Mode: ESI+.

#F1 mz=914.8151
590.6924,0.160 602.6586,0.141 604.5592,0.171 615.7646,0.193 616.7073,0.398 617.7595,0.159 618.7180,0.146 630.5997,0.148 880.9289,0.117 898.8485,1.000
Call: Tentative composition C58H108NO6+. Retention time: 1691 s.

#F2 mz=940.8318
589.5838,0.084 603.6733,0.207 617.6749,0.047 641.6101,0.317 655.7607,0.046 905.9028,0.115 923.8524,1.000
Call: Tentative composition C60H110NO6+. Much of the strong signal is not assigned to this ion. Retention time: 1703 s.

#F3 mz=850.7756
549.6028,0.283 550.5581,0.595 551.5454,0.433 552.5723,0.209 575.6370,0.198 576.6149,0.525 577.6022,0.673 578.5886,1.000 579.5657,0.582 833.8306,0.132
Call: Tentative composition C53H102NO6+. The selected precursor is its M+2 isotope peak. Retention time: 1682 s.

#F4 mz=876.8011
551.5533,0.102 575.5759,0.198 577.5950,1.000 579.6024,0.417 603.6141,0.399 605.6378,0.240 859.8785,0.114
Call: Composition C55H106NO6+; not identified further. A better scan would help confirm this. Retention time: 1729 s.

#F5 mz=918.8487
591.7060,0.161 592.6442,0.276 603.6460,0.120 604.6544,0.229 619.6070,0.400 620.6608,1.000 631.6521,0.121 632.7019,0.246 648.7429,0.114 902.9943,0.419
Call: Tentative composition C58H112NO6+. Retention time: 1754 s.

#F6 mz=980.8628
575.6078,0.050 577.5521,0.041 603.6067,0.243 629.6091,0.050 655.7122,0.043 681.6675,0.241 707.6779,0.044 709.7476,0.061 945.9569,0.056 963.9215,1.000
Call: Tentative composition C63H114NO6+. A better scan would help confirm this. Much of the strong signal is not assigned to this ion. Retention time: 1722 s.

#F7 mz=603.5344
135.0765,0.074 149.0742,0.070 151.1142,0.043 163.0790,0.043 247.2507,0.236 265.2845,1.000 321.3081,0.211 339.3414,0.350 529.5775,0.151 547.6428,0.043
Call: Composition C39H71O4+; not identified further. A better scan would help confirm this. Much of the strong signal is not assigned to this ion. Retention time: 1706 s.

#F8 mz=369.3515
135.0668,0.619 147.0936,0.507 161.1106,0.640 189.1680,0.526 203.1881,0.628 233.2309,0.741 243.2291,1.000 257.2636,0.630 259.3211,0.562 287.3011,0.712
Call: Composition C27H45+; not identified further. A better scan would help confirm this. Much of the strong signal is not assigned to this ion. Retention time: 1741 s.

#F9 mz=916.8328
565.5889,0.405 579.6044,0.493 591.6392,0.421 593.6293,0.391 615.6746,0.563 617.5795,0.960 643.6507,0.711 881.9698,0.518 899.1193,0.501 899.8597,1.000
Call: Tentative composition C58H110NO6+. Retention time: 1738 s.

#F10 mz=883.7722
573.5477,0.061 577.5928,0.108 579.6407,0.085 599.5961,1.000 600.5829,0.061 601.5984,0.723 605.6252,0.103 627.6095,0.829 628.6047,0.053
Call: Likely formula C55H104O6 ([M+Na]+, ion C55H104NaO6+). Class: Glycerolipids. A better scan would help confirm this. Retention time: 1746 s.
Peak formulas, by exact mass: 573.5477 C35H73O5+; 577.5928 C39H77O2+; 599.5961 C38H79O4+; 605.6252 C41H81O2+

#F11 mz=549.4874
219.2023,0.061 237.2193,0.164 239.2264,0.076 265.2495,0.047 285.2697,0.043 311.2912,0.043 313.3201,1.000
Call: Composition C35H65O4+; not identified further. A better scan would help confirm this. Much of the strong signal is not assigned to this ion. Retention time: 1684 s.

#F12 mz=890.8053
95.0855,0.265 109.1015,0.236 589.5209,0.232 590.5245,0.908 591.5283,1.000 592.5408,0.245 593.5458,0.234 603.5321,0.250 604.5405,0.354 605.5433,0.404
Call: Tentative composition C56H106NO6+. The selected precursor is its M+2 isotope peak. Retention time: 1688 s.

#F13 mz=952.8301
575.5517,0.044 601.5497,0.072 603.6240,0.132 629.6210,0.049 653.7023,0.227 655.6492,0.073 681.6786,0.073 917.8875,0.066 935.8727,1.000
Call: Tentative composition C61H110NO6+. A better scan would help confirm this. Much of the strong signal is not assigned to this ion. Retention time: 1688 s.

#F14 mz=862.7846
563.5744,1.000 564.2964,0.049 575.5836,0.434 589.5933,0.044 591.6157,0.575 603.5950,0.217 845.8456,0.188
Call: Tentative composition C54H104NO6+. Retention time: 1682 s.
Peak formulas, by exact mass: 563.5744 C38H75O2+; 589.5933 C40H77O2+

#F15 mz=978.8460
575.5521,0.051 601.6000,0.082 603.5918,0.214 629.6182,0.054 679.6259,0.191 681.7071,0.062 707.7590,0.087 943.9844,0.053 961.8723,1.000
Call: Tentative composition C63H112NO6+. A better scan would help confirm this. Much of the strong signal is not assigned to this ion. Retention time: 1694 s.

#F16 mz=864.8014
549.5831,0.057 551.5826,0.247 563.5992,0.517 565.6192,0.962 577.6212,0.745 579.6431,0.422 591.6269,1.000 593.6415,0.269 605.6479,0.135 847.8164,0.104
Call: Tentative composition C54H106NO6+. A better scan would help confirm this. Retention time: 1731 s.

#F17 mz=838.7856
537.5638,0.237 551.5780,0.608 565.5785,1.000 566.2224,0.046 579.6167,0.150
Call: Tentative composition C52H104NO6+. Retention time: 1726 s.
Peak formulas, by exact mass: 537.5638 C36H73O2+; 551.5780 C37H75O2+

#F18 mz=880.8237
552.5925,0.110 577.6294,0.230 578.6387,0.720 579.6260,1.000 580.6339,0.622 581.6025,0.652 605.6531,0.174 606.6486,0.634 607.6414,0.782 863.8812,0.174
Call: Tentative composition C55H108NO6+. The selected precursor is its M+2 isotope peak. Retention time: 1742 s.

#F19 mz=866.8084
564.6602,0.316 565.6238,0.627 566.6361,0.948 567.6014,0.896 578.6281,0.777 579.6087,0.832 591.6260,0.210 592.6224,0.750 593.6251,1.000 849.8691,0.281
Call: Composition C54H106NO6+; not identified further. The selected precursor is its M+2 isotope peak. Retention time: 1724 s.

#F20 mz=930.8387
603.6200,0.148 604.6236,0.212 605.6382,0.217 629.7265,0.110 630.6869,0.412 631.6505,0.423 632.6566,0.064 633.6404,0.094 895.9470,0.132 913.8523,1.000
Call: Tentative composition C59H110NO6+. The selected precursor is its M+2 isotope peak. Retention time: 1711 s.

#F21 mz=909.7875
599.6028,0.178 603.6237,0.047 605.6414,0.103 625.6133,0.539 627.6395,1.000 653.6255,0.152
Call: Tentative composition C57H106NaO6+. Retention time: 1744 s.
Peak formulas, by exact mass: 625.6133 C40H81O4+; 627.6395 C42H84NaO+; 653.6255 C45H81O2+

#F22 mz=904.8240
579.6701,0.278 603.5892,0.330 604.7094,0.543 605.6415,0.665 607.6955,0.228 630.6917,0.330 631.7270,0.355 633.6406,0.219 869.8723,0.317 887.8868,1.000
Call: Composition C57H108NO6+; not identified further. The selected precursor is its M+2 isotope peak. Retention time: 1720 s.

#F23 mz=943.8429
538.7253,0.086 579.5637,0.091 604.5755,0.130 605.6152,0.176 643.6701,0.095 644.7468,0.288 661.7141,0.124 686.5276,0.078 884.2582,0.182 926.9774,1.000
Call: Tentative composition C59H111N2O6+. This ion alone may not settle the call. Much of the strong signal is not assigned to this ion. Retention time: 1707 s.

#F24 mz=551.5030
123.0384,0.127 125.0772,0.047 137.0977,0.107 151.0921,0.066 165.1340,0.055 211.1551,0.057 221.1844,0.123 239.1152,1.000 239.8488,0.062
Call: Composition C35H67O4+; not identified further. A better scan would help confirm this. Retention time: 1709 s.

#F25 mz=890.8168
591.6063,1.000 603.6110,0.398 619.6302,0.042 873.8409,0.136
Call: Likely formula C56H104O6 ([M+NH4]+, ion C56H108NO6+). Retention time: 1712 s.
Peak formulas, by exact mass: 591.6063 C40H79O2+; 603.6110 C41H79O2+

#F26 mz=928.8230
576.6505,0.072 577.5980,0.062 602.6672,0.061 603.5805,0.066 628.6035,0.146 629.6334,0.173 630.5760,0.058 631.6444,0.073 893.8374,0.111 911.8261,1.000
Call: Tentative composition C59H108NO6+. The selected precursor is its M+2 isotope peak. Retention time: 1686 s.

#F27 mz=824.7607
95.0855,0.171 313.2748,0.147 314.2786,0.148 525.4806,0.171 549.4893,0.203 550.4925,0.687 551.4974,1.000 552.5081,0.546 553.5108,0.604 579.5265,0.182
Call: Composition C51H100NO6+; not identified further. The selected precursor is its M+2 isotope peak. Retention time: 1684 s.

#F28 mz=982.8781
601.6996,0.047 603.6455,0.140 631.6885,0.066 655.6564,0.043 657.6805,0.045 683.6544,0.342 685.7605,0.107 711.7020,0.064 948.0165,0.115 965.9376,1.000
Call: Tentative composition C63H116NO6+. Much of the strong signal is not assigned to this ion. Retention time: 1748 s.

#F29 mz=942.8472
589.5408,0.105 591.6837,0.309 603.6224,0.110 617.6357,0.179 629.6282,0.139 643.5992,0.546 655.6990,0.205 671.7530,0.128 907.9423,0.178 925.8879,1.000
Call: Tentative composition C60H112NO6+. Retention time: 1727 s.

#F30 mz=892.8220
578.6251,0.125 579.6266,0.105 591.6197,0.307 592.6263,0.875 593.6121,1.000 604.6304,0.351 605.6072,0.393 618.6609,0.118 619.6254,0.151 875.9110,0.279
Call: Tentative composition C56H108NO6+. The selected precursor is its M+2 isotope peak. Retention time: 1719 s.

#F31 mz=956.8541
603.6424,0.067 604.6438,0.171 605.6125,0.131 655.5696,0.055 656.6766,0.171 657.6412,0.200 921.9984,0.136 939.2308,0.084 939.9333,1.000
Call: Tentative composition C61H112NO6+. The selected precursor is its M+2 isotope peak. Retention time: 1718 s.

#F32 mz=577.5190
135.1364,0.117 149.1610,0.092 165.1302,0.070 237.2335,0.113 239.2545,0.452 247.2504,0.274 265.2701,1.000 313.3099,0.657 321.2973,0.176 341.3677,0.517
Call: Composition C37H69O4+; not identified further. A better scan would help confirm this. Much of the strong signal is not assigned to this ion. Retention time: 1714 s.

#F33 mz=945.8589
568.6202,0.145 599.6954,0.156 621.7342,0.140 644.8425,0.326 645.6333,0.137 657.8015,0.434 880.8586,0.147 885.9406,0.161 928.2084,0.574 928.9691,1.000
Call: Tentative composition C59H113N2O6+. This ion alone may not settle the call. Retention time: 1740 s.

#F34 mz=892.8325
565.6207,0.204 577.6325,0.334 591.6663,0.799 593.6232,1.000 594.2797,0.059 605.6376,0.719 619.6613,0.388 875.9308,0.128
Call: Tentative composition C56H110NO6+. Retention time: 1752 s.
Peak formulas, by exact mass: 593.6232 C40H81O2+

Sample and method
Organism or sample type: Homo sapiens
Mass spectrometer: LTQ Orbitrap Velos
Treatment: vehicle (DMSO)
Strain: Huh7 cell line
Method: positive ion mode lipidomics, LC-MS/MS
Material: cultured cells (lipid extract)
Time: 72 h
Study: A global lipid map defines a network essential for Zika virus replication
Keywords: lipidomics, Zika virus
Accession: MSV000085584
